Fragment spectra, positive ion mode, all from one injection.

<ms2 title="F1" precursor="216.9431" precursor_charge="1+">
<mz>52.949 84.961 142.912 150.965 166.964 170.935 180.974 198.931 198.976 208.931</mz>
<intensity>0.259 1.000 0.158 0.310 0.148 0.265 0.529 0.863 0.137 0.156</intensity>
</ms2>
Likely inorganic or metal-containing ion. Eluted at 23.9 min.

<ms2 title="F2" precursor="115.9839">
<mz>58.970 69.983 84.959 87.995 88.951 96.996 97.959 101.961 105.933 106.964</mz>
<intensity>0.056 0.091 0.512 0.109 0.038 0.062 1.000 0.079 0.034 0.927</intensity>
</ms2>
Likely inorganic or metal-containing ion. Eluted at 24.1 min.

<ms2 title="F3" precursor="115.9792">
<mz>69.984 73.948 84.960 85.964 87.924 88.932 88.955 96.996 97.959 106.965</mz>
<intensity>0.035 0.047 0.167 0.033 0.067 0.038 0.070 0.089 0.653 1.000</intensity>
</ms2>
Likely inorganic or metal-containing ion. Eluted at 24.4 min.

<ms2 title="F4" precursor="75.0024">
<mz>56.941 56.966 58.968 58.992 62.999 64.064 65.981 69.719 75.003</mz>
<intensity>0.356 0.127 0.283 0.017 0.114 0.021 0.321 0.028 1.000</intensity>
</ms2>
Likely inorganic or metal-containing ion. Eluted at 24.8 min.

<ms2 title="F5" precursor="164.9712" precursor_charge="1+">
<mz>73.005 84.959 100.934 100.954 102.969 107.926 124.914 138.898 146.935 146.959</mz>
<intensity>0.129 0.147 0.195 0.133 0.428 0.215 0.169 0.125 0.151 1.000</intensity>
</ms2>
Likely inorganic or metal-containing ion. Eluted at 24.8 min.

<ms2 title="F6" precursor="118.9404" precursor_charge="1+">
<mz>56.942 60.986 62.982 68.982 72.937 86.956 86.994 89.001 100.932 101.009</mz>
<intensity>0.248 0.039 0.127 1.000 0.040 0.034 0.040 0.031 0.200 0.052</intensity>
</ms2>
Likely inorganic or metal-containing ion. Eluted at 24.9 min.

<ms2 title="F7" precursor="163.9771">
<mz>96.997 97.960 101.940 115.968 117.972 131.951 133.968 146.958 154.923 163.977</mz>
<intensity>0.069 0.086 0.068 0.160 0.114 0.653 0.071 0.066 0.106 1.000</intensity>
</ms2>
Likely inorganic or metal-containing ion. Eluted at 24.9 min.

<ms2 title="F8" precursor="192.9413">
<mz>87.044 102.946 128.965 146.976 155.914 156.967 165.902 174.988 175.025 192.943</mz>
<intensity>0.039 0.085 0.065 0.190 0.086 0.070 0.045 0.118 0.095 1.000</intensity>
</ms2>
Likely inorganic or metal-containing ion. Eluted at 24.9 min.

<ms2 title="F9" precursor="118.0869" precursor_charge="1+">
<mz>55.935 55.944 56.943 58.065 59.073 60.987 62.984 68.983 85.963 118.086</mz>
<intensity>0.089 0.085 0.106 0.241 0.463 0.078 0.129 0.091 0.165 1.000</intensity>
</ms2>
The ion is C5H12NO2+. Eluted at 24.9 min.

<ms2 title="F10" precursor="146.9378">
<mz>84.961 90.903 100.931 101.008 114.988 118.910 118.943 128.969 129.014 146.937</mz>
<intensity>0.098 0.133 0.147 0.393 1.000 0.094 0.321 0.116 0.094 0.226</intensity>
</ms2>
Likely inorganic or metal-containing ion. Eluted at 24.9 min.

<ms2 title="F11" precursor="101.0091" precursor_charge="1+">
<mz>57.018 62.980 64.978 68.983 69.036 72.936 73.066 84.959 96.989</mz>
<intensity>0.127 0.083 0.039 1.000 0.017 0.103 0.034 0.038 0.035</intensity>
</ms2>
Likely inorganic or metal-containing ion. Eluted at 25.0 min.

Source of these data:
Source: Mus musculus
Instrument: 6545 Q-TOF LC/MS
This injection: treatment: IL-4 engineered extracellular vesicles; health: ARDS (acute respiratory distress syndrome); material: bronchoalveolar lavage fluid; latitude and longitude as deposited: 40.00 N, 83.02 W; extract: chloroform-methanol-water (1:3:1)
Dataset: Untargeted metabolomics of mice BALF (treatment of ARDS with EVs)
